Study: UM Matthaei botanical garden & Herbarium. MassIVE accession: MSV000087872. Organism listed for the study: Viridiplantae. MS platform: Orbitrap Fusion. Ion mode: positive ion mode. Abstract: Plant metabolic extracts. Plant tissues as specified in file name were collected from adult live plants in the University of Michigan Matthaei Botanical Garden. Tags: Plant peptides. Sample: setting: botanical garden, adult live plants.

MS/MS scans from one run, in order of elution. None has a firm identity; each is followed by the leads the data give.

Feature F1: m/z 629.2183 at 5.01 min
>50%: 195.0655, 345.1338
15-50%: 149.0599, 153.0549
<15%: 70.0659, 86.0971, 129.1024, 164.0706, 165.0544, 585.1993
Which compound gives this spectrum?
Candidate ion formulas, none certain: C27H37N2O15+ (score 0.55, explains 94%). Under C27H37N2O15+: fragment formulas: 345.1338 C19H21O6+, 195.0655 C10H11O4+, 165.0544 C9H9O3+, 164.0706 C9H10NO2+, 153.0549 C8H9O3+, 149.0599 C9H9O2+, 129.1024 C6H13N2O+, 86.0971 C5H12N+, 70.0659 C4H8N+.

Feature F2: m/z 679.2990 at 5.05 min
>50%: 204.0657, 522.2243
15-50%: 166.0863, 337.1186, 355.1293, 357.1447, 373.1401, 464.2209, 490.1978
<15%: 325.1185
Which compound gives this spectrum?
[M+H]+ of C35H42N4O10; best candidate, uncertain: Hv-NCC-1, COC(=O)C1C(=O)c2c([nH]c(Cc3[nH]c(C=O)c(C)c3CCO)c2C)C1c1[nH]c(CC2NC(=O)C(C(O)CO)=C2C)c(C)c1CCC(=O)O. Likely class: Tetrapyrroles and derivatives.
Possible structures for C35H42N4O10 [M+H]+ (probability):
- Hv-NCC-1, COC(=O)C1C(=O)c2c([nH]c(Cc3[nH]c(C=O)c(C)c3CCO)c2C)C1c1[nH]c(CC2NC(=O)C(C(O)CO)=C2C)c(C)c1CCC(=O)O, p=0.63
- something else, p=0.37
Assigned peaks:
- 166.0863: C9H12NO2+
- 204.0657: C11H10NO3+
- 325.1185: C18H17N2O4+
- 337.1186: C19H17N2O4+
- 355.1293: C19H19N2O5+
- 357.1447: C19H21N2O5+
- 373.1401: C19H21N2O6+
- 490.1978: C27H28N3O6+
- 522.2243: C28H32N3O7+

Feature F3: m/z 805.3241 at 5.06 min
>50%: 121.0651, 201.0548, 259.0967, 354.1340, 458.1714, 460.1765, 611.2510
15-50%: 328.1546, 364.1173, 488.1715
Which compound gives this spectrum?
Small ions: 121.0651 C8H9O+.

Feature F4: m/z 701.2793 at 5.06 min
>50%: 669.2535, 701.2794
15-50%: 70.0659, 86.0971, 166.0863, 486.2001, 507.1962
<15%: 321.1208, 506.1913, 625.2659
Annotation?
Tentatively Hv-NCC-1, COC(=O)C1C(=O)c2c([nH]c(Cc3[nH]c(C=O)c(C)c3CCO)c2C)C1c1[nH]c(CC2NC(=O)C(C(O)CO)=C2C)c(C)c1CCC(=O)O or a related isomer (C35H42N4O10, [M+Na]+). Likely class: Tetrapyrroles and derivatives.
Possible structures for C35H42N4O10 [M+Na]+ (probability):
- Hv-NCC-1, COC(=O)C1C(=O)c2c([nH]c(Cc3[nH]c(C=O)c(C)c3CCO)c2C)C1c1[nH]c(CC2NC(=O)C(C(O)CO)=C2C)c(C)c1CCC(=O)O, p=0.34
- something else, p=0.66
Assigned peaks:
- 70.0659: C4H8N+
- 86.0971: C5H12N+
- 166.0863: C9H12NO2+
- 486.2001: C26H29N3NaO5+
- 669.2535: C34H38N4NaO9+ (loss of CH4O)
- 701.2794: precursor

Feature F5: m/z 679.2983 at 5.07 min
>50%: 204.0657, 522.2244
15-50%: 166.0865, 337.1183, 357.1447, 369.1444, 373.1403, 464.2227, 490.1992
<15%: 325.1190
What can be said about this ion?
[M+H]+ of C35H42N4O10; best candidate, uncertain: Hv-NCC-1, COC(=O)C1C(=O)c2c([nH]c(Cc3[nH]c(C=O)c(C)c3CCO)c2C)C1c1[nH]c(CC2NC(=O)C(C(O)CO)=C2C)c(C)c1CCC(=O)O. Likely class: Tetrapyrroles and derivatives.
Possible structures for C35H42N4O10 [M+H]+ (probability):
- Hv-NCC-1, COC(=O)C1C(=O)c2c([nH]c(Cc3[nH]c(C=O)c(C)c3CCO)c2C)C1c1[nH]c(CC2NC(=O)C(C(O)CO)=C2C)c(C)c1CCC(=O)O, p=0.63
- something else, p=0.37
Assigned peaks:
- 166.0865: C9H12NO2+
- 204.0657: C11H10NO3+
- 325.1190: C18H17N2O4+
- 337.1183: C19H17N2O4+
- 357.1447: C19H21N2O5+
- 369.1444: C20H21N2O5+
- 373.1403: C19H21N2O6+
- 490.1992: C27H28N3O6+
- 522.2244: C28H32N3O7+

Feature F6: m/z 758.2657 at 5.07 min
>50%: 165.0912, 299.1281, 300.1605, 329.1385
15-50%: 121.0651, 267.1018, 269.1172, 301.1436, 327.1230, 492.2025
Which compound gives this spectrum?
Ion formula probably C37H44NO16+.
Assigned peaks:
- 121.0651: C8H9O+
- 165.0912: C10H13O2+
- 267.1018: C17H15O3+
- 269.1172: C17H17O3+
- 299.1281: C18H19O4+
- 300.1605: C18H22NO3+
- 301.1436: C18H21O4+
- 327.1230: C19H19O5+
- 329.1385: C19H21O5+
- 492.2025: C28H30NO7+

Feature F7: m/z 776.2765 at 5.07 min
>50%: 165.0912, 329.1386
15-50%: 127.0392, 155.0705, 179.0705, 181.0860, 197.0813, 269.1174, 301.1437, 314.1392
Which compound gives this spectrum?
Ion formula probably C37H46NO17+. A better scan would help confirm this.
Assigned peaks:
- 127.0392: C6H7O3+
- 155.0705: C8H11O3+
- 165.0912: C10H13O2+
- 179.0705: C10H11O3+
- 181.0860: C10H13O3+
- 197.0813: C10H13O4+
- 269.1174: C17H17O3+
- 301.1437: C18H21O4+
- 314.1392: C18H20NO4+
- 329.1386: C19H21O5+

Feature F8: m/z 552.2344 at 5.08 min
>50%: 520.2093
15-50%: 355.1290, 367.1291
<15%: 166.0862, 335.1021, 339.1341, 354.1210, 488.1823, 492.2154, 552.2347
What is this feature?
Likely formula C29H33N3O8 ([M+H]+, ion C29H34N3O8+). Likely class: Tetrapyrroles and derivatives.
Assigned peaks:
- 166.0862: C9H12NO2+
- 335.1021: C19H15N2O4+
- 339.1341: C19H19N2O4+
- 355.1290: C19H19N2O5+
- 367.1291: C20H19N2O5+
- 488.1823: C27H26N3O6+ (loss of C2H8O2)
- 520.2093: C28H30N3O7+ (loss of CH4O)
- 552.2347: precursor

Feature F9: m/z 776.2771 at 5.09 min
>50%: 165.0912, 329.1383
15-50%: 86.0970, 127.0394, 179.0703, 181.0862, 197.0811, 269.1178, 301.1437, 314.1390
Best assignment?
Ion formula probably C37H46NO17+. A better scan would help confirm this.
Assigned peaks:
- 86.0970: C5H12N+
- 127.0394: C6H7O3+
- 165.0912: C10H13O2+
- 179.0703: C10H11O3+
- 181.0862: C10H13O3+
- 197.0811: C10H13O4+
- 269.1178: C17H17O3+
- 301.1437: C18H21O4+
- 314.1390: C18H20NO4+
- 329.1383: C19H21O5+

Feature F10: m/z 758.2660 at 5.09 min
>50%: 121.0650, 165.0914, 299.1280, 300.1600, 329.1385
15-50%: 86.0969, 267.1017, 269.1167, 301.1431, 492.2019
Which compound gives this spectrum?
Ion formula probably C37H44NO16+.
Assigned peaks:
- 86.0969: C5H12N+
- 121.0650: C8H9O+
- 165.0914: C10H13O2+
- 267.1017: C17H15O3+
- 269.1167: C17H17O3+
- 299.1280: C18H19O4+
- 300.1600: C18H22NO3+
- 301.1431: C18H21O4+
- 329.1385: C19H21O5+
- 492.2019: C28H30NO7+

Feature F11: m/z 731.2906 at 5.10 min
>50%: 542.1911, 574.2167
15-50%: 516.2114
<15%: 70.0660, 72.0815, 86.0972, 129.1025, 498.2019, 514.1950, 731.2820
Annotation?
Small ions: 129.1025 C6H13N2O+, 86.0972 C5H12N+.

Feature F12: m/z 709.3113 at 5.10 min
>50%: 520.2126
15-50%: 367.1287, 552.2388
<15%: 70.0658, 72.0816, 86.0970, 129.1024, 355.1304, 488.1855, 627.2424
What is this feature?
Small ions: 129.1024 C6H13N2O+, 86.0970 C5H12N+, 70.0658 C4H8N+.

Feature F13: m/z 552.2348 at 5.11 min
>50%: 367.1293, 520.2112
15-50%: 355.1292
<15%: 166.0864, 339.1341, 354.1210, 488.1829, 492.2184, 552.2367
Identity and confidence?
Likely formula C29H33N3O8 ([M+H]+, ion C29H34N3O8+).

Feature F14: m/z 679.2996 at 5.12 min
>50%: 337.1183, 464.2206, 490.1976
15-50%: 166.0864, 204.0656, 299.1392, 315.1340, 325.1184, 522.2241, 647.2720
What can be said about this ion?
[M+H]+ of C35H42N4O10; best candidate, uncertain: Hv-NCC-1, COC(=O)C1C(=O)c2c([nH]c(Cc3[nH]c(C=O)c(C)c3CCO)c2C)C1c1[nH]c(CC2NC(=O)C(C(O)CO)=C2C)c(C)c1CCC(=O)O. Likely class: Tetrapyrroles and derivatives.
Possible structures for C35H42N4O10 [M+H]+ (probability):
- Hv-NCC-1, COC(=O)C1C(=O)c2c([nH]c(Cc3[nH]c(C=O)c(C)c3CCO)c2C)C1c1[nH]c(CC2NC(=O)C(C(O)CO)=C2C)c(C)c1CCC(=O)O, p=0.55
- something else, p=0.45
Assigned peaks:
- 166.0864: C9H12NO2+
- 204.0656: C11H10NO3+
- 299.1392: C17H19N2O3+
- 315.1340: C17H19N2O4+
- 325.1184: C18H17N2O4+
- 337.1183: C19H17N2O4+
- 490.1976: C27H28N3O6+
- 522.2241: C28H32N3O7+
- 647.2720: C34H39N4O9+ (loss of CH4O)

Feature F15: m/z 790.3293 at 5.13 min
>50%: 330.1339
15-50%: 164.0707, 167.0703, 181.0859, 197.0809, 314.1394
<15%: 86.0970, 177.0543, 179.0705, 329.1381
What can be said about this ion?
Likely formula C39H51NO16 ([M+H]+, ion C39H52NO16+).
Assigned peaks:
- 86.0970: C5H12N+
- 164.0707: C9H10NO2+
- 167.0703: C9H11O3+
- 177.0543: C10H9O3+
- 179.0705: C10H11O3+
- 181.0859: C10H13O3+
- 197.0809: C10H13O4+
- 314.1394: C18H20NO4+
- 329.1381: C19H21O5+
- 330.1339: C18H20NO5+

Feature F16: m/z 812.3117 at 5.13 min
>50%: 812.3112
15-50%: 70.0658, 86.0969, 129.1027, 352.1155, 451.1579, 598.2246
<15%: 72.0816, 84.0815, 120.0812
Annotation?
Likely formula C39H51NO16 ([M+Na]+, ion C39H51NNaO16+). This ion alone may not settle the call.
Assigned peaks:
- 70.0658: C4H8N+
- 72.0816: C4H10N+
- 84.0815: C5H10N+
- 86.0969: C5H12N+
- 120.0812: C8H10N+
- 352.1155: C18H19NNaO5+
- 451.1579: C20H28NaO10+
- 812.3112: precursor

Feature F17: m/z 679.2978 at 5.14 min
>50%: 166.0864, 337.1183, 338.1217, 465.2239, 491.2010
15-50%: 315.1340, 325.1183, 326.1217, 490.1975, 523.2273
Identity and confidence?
The ion is C35H43N4O10+. Likely class: Tetrapyrroles and derivatives.
Assigned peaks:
- 166.0864: C9H12NO2+
- 315.1340: C17H19N2O4+
- 325.1183: C18H17N2O4+
- 337.1183: C19H17N2O4+
- 465.2239: C23H33N2O8+
- 490.1975: C27H28N3O6+
- 523.2273: C25H35N2O10+

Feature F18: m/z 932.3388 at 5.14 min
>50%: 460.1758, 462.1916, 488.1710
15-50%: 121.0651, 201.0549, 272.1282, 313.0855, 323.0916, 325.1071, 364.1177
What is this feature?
Likely formula C46H53N5O14S ([M+H]+, ion C46H54N5O14S+). Likely class: Carboxylic acids and derivatives.
Possible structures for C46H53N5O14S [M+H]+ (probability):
- COc1cc(C(SCC(NC(=O)CCC(N)C(=O)O)C(=O)NCC(=O)O)C2C(=O)N(CCc3ccc(O)cc3)C(c3ccc(O)c(OC)c3)C2C(=O)NCCc2ccc(O)cc2)ccc1O (in silico), p=0.06
- COc1cc(C=C(C(=O)NCCc2ccc(O)cc2)C(C(=O)NCCc2ccc(O)cc2)C(SCC(NC(=O)CCC(N)C(=O)O)C(=O)NCC(=O)O)c2ccc(O)c(OC)c2)ccc1O (in silico), p=0.05
- something else, p=0.89
Assigned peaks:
- 121.0651: C8H9O+

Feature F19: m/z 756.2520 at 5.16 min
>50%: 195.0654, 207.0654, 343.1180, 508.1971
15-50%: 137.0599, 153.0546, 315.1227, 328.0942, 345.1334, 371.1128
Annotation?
Likely formula C37H41NO16 ([M+H]+, ion C37H42NO16+).
Assigned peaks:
- 137.0599: C8H9O2+
- 153.0546: C8H9O3+
- 195.0654: C10H11O4+
- 207.0654: C11H11O4+
- 315.1227: C18H19O5+
- 328.0942: C18H16O6+•
- 343.1180: C19H19O6+
- 345.1334: C19H21O6+
- 371.1128: C20H19O7+
- 508.1971: C28H30NO8+

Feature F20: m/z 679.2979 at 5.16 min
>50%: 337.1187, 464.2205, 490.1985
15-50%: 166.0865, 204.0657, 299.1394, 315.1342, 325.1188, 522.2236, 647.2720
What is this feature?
[M+H]+ of C35H42N4O10; best candidate, uncertain: Hv-NCC-1, COC(=O)C1C(=O)c2c([nH]c(Cc3[nH]c(C=O)c(C)c3CCO)c2C)C1c1[nH]c(CC2NC(=O)C(C(O)CO)=C2C)c(C)c1CCC(=O)O. Likely class: Tetrapyrroles and derivatives.
Possible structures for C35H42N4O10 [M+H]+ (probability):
- Hv-NCC-1, COC(=O)C1C(=O)c2c([nH]c(Cc3[nH]c(C=O)c(C)c3CCO)c2C)C1c1[nH]c(CC2NC(=O)C(C(O)CO)=C2C)c(C)c1CCC(=O)O, p=0.66
- something else, p=0.34
Assigned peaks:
- 166.0865: C9H12NO2+
- 204.0657: C11H10NO3+
- 299.1394: C17H19N2O3+
- 315.1342: C17H19N2O4+
- 325.1188: C18H17N2O4+
- 337.1187: C19H17N2O4+
- 490.1985: C27H28N3O6+
- 522.2236: C28H32N3O7+
- 647.2720: C34H39N4O9+ (loss of CH4O)

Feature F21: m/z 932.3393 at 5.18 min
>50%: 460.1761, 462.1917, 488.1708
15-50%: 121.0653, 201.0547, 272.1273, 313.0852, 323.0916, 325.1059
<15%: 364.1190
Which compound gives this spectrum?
Likely formula C46H53N5O14S ([M+H]+, ion C46H54N5O14S+). Likely class: Carboxylic acids and derivatives.
Possible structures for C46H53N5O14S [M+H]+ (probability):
- COc1cc(C(SCC(NC(=O)CCC(N)C(=O)O)C(=O)NCC(=O)O)C2C(=O)N(CCc3ccc(O)cc3)C(c3ccc(O)c(OC)c3)C2C(=O)NCCc2ccc(O)cc2)ccc1O (in silico), p=0.06
- COc1cc(C=C(C(=O)NCCc2ccc(O)cc2)C(C(=O)NCCc2ccc(O)cc2)C(SCC(NC(=O)CCC(N)C(=O)O)C(=O)NCC(=O)O)c2ccc(O)c(OC)c2)ccc1O (in silico), p=0.05
- something else, p=0.89
Assigned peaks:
- 121.0653: C8H9O+

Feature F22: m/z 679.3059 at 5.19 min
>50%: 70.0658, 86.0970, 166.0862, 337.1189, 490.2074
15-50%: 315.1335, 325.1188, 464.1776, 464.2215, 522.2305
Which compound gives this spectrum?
Small ions: 86.0970 C5H12N+, 70.0658 C4H8N+.

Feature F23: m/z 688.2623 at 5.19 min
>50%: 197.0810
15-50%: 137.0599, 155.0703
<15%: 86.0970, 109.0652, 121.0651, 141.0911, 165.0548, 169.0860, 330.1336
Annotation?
Ion formula probably C34H42NO14+. A better scan would help confirm this.
Assigned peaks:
- 86.0970: C5H12N+
- 109.0652: C7H9O+
- 121.0651: C8H9O+
- 137.0599: C8H9O2+
- 141.0911: C8H13O2+
- 155.0703: C8H11O3+
- 165.0548: C9H9O3+
- 169.0860: C9H13O3+
- 197.0810: C10H13O4+
- 330.1336: C18H20NO5+

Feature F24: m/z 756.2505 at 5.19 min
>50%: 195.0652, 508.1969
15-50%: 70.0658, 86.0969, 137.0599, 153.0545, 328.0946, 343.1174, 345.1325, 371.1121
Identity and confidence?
Likely formula C37H41NO16 ([M+H]+, ion C37H42NO16+).
Assigned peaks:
- 70.0658: C4H8N+
- 86.0969: C5H12N+
- 137.0599: C8H9O2+
- 153.0545: C8H9O3+
- 195.0652: C10H11O4+
- 328.0946: C18H16O6+•
- 343.1174: C19H19O6+
- 345.1325: C19H21O6+
- 371.1121: C20H19O7+
- 508.1969: C28H30NO8+

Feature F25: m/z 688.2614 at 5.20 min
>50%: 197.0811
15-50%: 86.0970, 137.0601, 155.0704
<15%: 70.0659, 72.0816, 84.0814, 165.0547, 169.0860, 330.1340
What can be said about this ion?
Ion formula probably C34H42NO14+. A better scan would help confirm this.
Assigned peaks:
- 70.0659: C4H8N+
- 72.0816: C4H10N+
- 84.0814: C5H10N+
- 86.0970: C5H12N+
- 137.0601: C8H9O2+
- 155.0704: C8H11O3+
- 165.0547: C9H9O3+
- 169.0860: C9H13O3+
- 197.0811: C10H13O4+
- 330.1340: C18H20NO5+

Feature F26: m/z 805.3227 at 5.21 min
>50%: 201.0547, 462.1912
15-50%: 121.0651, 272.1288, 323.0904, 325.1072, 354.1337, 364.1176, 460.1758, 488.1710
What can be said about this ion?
Small ions: 121.0651 C8H9O+.

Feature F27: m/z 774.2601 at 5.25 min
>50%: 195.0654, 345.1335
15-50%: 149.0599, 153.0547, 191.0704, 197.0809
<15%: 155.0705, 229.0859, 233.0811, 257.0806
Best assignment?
Ion formula probably C37H44NO17+.
Assigned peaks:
- 149.0599: C9H9O2+
- 153.0547: C8H9O3+
- 155.0705: C8H11O3+
- 191.0704: C11H11O3+
- 195.0654: C10H11O4+
- 197.0809: C10H13O4+
- 229.0859: C14H13O3+
- 233.0811: C13H13O4+
- 257.0806: C15H13O4+
- 345.1335: C19H21O6+

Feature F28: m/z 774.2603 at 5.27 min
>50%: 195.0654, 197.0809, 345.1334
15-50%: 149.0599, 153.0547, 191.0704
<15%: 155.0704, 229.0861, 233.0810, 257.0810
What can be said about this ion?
Ion formula probably C37H44NO17+.
Assigned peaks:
- 149.0599: C9H9O2+
- 153.0547: C8H9O3+
- 155.0704: C8H11O3+
- 191.0704: C11H11O3+
- 195.0654: C10H11O4+
- 197.0809: C10H13O4+
- 229.0861: C14H13O3+
- 233.0810: C13H13O4+
- 257.0810: C15H13O4+
- 345.1334: C19H21O6+

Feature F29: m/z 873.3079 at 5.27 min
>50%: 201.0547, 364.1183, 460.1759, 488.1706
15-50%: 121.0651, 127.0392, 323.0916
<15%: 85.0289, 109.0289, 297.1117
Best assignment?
Small ions: 127.0392 C6H7O3+, 121.0651 C8H9O+, 109.0289 C6H5O2+, 85.0289 C4H5O2+.

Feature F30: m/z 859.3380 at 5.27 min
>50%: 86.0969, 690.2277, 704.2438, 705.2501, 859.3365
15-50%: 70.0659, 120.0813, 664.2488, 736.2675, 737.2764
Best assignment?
Ion formula probably C42H52N4NaO14+. Likely class: Tetrapyrroles and derivatives. This ion alone may not settle the call.
Assigned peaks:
- 70.0659: C4H8N+
- 86.0969: C5H12N+
- 120.0813: C8H10N+
- 705.2501: C36H42NaO13+
- 736.2675: C35H43N3NaO13+
- 737.2764: C37H46NaO14+
- 859.3365: precursor

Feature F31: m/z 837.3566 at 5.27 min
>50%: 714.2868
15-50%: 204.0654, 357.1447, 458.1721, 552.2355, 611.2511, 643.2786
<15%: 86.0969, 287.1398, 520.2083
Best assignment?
Likely formula C42H52N4O14 ([M+H]+, ion C42H53N4O14+). Likely class: Tetrapyrroles and derivatives.
Assigned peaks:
- 86.0969: C5H12N+
- 204.0654: C11H10NO3+
- 287.1398: C16H19N2O3+
- 357.1447: C19H21N2O5+
- 458.1721: C26H24N3O5+
- 520.2083: C28H30N3O7+
- 552.2355: C29H34N3O8+
- 714.2868: C35H44N3O13+

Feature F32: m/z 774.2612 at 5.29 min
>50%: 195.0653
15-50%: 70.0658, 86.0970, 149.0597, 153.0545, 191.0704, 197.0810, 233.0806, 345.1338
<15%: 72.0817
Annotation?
Ion formula probably C37H44NO17+.
Assigned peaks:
- 149.0597: C9H9O2+
- 153.0545: C8H9O3+
- 191.0704: C11H11O3+
- 195.0653: C10H11O4+
- 197.0810: C10H13O4+
- 233.0806: C13H13O4+
- 345.1338: C19H21O6+

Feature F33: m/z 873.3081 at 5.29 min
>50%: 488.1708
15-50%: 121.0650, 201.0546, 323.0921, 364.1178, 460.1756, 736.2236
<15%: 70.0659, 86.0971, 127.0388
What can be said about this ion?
Small ions: 121.0650 C8H9O+, 86.0971 C5H12N+, 70.0659 C4H8N+.

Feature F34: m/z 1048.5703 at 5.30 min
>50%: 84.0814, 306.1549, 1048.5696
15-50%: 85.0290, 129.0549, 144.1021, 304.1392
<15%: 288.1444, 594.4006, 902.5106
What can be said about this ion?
Ion formula probably C51H86NO21+.
Assigned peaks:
- 84.0814: C5H10N+
- 85.0290: C4H5O2+
- 129.0549: C6H9O3+
- 144.1021: C7H14NO2+
- 288.1444: C13H22NO6+
- 304.1392: C13H22NO7+
- 306.1549: C13H24NO7+
- 594.4006: C33H56NO8+
- 902.5106: C45H76NO17+
- 1048.5696: precursor
